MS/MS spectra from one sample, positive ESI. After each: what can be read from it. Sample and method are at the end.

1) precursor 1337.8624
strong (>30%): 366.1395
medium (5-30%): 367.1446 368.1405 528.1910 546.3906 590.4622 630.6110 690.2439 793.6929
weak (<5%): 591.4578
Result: Best ion formula, uncertain: C68H125N2O23+. Elutes at 8.7 min.
Peak assignments: 366.1395 C17H22N2O7+• | 368.1405 C28H18N+
Possible structures for C68H124N2O23 [M+H]+ (probability): 14% GA1 d18:1/24:1, CCCCCCCCC=CCCCCCCCCCCCCCC(=O)NC(COC1OC(CO)C(OC2OC(CO)C(OC3OC(CO)C(O)C(OC4OC(CO)C(O)C(O)C4O)C3NC(C)=O)C(O)C2O)C(O)C1O)C(O)C=CCCCCCCCCCCCCC | 11% Gb4Cer d18:1/24:1, CCCCCCCCC=CCCCCCCCCCCCCCC(=O)NC(COC1OC(CO)C(OC2OC(CO)C(OC3OC(CO)C(O)C(OC4OC(CO)C(O)C(O)C4NC(C)=O)C3O)C(O)C2O)C(O)C1O)C(O)C=CCCCCCCCCCCCCC | 7% GA1 d20:0/22:2, CCCCCC=CCC=CCCCCCCCCCCCC(=O)NC(COC1OC(CO)C(OC2OC(CO)C(OC3OC(CO)C(O)C(OC4OC(CO)C(O)C(O)C4O)C3NC(C)=O)C(O)C2O)C(O)C1O)C(O)CCCCCCCCCCCCCCCCC | 5% GA1 d20:1/22:1, CCCCCCCCC=CCCCCCCCCCCCC(=O)NC(COC1OC(CO)C(OC2OC(CO)C(OC3OC(CO)C(O)C(OC4OC(CO)C(O)C(O)C4O)C3NC(C)=O)C(O)C2O)C(O)C1O)C(O)C=CCCCCCCCCCCCCCCC | 3% iGb4Cer d18:1/24:1, CCCCCCCCC=CCCCCCCCCCCCCCC(=O)NC(COC1OC(CO)C(OC2OC(CO)C(O)C(OC3OC(CO)C(O)C(OC4OC(CO)C(O)C(O)C4NC(C)=O)C3O)C2O)C(O)C1O)C(O)C=CCCCCCCCCCCCCC | 60% not listed

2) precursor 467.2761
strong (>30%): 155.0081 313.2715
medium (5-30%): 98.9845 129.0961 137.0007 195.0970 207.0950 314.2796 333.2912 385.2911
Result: Best ion formula, uncertain: C22H44O8P+. This scan alone may not settle the call. Elutes at 6.8 min.

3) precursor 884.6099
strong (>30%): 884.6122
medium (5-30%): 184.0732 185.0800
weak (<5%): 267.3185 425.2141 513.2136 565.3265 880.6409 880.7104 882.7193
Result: Best ion formula, uncertain: C50H88NNaO8P+. Another ion of the same compound would help confirm this. Elutes at 10.9 min.

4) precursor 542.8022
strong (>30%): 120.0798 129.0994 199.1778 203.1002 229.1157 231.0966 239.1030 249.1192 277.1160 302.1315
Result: Fragments with one fitting formula: 120.0798 C8H10N+. Elutes at 3.5 min.

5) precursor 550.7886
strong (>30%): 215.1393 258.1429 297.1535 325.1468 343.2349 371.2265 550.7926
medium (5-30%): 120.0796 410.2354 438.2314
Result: Fragments with one fitting formula: 120.0796 C8H10N+. Elutes at 3.6 min.

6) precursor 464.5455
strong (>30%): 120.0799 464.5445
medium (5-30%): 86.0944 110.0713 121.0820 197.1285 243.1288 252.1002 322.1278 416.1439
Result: Fragments with one fitting formula: 120.0799 C8H10N+. Elutes at 4.5 min.

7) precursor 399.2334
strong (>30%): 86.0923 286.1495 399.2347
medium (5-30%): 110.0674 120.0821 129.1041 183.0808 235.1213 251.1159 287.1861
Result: Unassigned. Elutes at 3.0 min.

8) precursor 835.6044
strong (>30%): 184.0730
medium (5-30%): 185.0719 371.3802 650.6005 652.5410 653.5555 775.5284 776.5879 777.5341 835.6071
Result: Probably PC 40:6, C48H84NO8P, as [M+H]+. What was isolated is the M+1 isotope of that ion. Elutes at 10.8 min.

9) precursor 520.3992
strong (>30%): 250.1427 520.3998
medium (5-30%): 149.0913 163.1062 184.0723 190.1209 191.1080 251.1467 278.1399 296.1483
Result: Fragments with one fitting formula: 163.1062 C6H15N2O3+, 149.0913 C5H13N2O3+. Tentative formulas, best first: C31H54NO5+, score 0.45. Elutes at 10.1 min.

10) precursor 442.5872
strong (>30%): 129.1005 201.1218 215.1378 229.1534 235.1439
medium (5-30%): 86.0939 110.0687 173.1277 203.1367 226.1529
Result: Fragments with one fitting formula: 173.1277 C8H17N2O2+. Elutes at 3.1 min.

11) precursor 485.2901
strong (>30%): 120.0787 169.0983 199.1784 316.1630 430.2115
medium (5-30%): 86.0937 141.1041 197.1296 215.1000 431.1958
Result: Unassigned. Elutes at 4.4 min.

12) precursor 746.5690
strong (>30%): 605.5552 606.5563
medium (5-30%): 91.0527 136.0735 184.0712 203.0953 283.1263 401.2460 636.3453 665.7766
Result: Ion formula C41H81NO8P+; adduct and structure open. Elutes at 5.9 min.

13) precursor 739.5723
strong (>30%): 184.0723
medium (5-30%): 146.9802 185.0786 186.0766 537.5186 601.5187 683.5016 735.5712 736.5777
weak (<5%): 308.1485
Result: Probably SM 37:4;O2, C42H79N2O6P, as [M+H]+. Elutes at 11.2 min.
Peak assignments: 537.5186 C35H69O3+

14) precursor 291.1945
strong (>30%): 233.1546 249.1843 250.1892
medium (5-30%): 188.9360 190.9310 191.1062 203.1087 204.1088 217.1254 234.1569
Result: Best ion formula, uncertain: C18H27O3+. This scan alone may not settle the call. Elutes at 6.6 min.

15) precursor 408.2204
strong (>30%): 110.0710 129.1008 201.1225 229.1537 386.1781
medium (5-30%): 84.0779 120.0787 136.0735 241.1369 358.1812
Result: Not annotated. Elutes at 3.0 min.

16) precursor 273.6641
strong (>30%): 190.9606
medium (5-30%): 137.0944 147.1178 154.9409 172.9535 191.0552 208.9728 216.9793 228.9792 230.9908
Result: Reads as inorganic or metal-containing ion. Elutes at 7.1 min.

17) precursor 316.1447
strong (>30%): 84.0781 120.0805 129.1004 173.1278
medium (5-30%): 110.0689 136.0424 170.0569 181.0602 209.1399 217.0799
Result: Fragments with one fitting formula: 173.1278 C8H17N2O2+, 120.0805 C8H10N+. Elutes at 3.0 min.

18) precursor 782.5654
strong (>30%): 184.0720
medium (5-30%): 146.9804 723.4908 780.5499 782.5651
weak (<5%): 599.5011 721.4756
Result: Best ion formula, uncertain: C44H81NO8P+. Class: Glycerophospholipids. Elutes at 10.4 min.
Peak assignments: 599.5011 C39H67O4+ | 723.4908 C41H72O8P+ loss of C3H9N | 782.5651 precursor

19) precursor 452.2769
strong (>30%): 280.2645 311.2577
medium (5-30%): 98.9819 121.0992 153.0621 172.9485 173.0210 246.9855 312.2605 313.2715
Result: Ion formula C21H43NO7P+; adduct and structure open. Elutes at 6.3 min.

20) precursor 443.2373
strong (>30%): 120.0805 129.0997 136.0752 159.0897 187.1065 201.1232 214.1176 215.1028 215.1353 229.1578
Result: Fragments with one fitting formula: 136.0752 C8H10NO+, 120.0805 C8H10N+. Elutes at 3.3 min.

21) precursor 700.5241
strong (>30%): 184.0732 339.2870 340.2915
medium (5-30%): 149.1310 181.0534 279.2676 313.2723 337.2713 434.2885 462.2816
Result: Best ion formula, uncertain: C39H75NO7P+. Elutes at 12.8 min.

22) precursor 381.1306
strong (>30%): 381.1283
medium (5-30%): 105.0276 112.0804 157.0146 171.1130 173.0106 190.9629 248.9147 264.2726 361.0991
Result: Best ion formula, uncertain: C20H22NaO6+. This scan alone may not settle the call. Elutes at 6.3 min.

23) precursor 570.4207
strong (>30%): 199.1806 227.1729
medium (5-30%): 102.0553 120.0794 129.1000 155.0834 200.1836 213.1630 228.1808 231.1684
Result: Best ion formula, uncertain: C29H56N5O6+. This scan alone may not settle the call. Elutes at 4.5 min.
Peak assignments: 120.0794 C8H10N+ | 213.1630 C16H21+ | 228.1808 C10H22N5O+ | 231.1684 C11H23N2O3+
Possible structures for C29H55N5O6 [M+H]+ (probability): 9% CC(C)CC(N)C(=O)NC(C(=O)NC(CC(C)C)C(=O)NC(CC(C)C)C(=O)NC(CC(C)C)C(=O)O)C(C)C | 5% CCC(C)C(N)C(=O)NC(C(=O)NC(C(=O)NC(C(=O)NC(C(=O)O)C(C)C)C(C)CC)C(C)CC)C(C)CC | 4% CCC(C)C(N)C(=O)NC(C(=O)NC(C(=O)NC(C(=O)NC(C(=O)O)C(C)CC)C(C)CC)C(C)CC)C(C)C | 3% CCC(C)C(NC(=O)C(N)CC(C)C)C(=O)NC(C(=O)NC(C(=O)NC(C(=O)O)C(C)C)C(C)CC)C(C)CC (in silico) | 79% not listed

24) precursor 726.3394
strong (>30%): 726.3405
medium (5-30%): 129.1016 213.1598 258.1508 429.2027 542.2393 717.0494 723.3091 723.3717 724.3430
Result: Fragments with one fitting formula: 129.1016 C6H13N2O+. Elutes at 3.8 min.

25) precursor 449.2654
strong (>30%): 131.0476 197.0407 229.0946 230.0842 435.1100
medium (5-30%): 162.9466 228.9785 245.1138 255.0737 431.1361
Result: Best ion formula, uncertain: C22H42O7P+. Another ion of the same compound would help confirm this. Some main peaks are unassigned, so the spectrum may be mixed. Elutes at 6.8 min.

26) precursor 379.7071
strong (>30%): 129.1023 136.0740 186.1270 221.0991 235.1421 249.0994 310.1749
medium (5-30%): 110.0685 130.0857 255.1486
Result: Fragments with one fitting formula: 130.0857 C6H12NO2+. Elutes at 2.9 min.

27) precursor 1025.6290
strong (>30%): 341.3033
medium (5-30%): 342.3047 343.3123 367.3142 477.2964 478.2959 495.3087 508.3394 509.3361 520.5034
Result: A weak lead: LPG 18:0, C24H49O9P, [2M+H]+. Another ion of the same compound would help confirm this. Elutes at 7.5 min.
Peak assignments: 341.3033 C21H41O3+ | 477.2964 C31H41O4+ | 495.3087 C31H43O5+

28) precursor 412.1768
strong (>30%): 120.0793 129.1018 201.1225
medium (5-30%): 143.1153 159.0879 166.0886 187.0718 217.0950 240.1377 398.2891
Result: Fragments with one fitting formula: 129.1018 C6H13N2O+. Elutes at 3.5 min.

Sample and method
Organism or sample type: Homo sapiens
MS platform: maXis
Clinical group: cystic fibrosis
Method: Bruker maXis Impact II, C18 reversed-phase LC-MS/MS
Material: sputum
Extract: ethyl acetate and methanol
Project: Longitudinal CF Sputum Samples
Tags: Cystic Fibrosis
MassIVE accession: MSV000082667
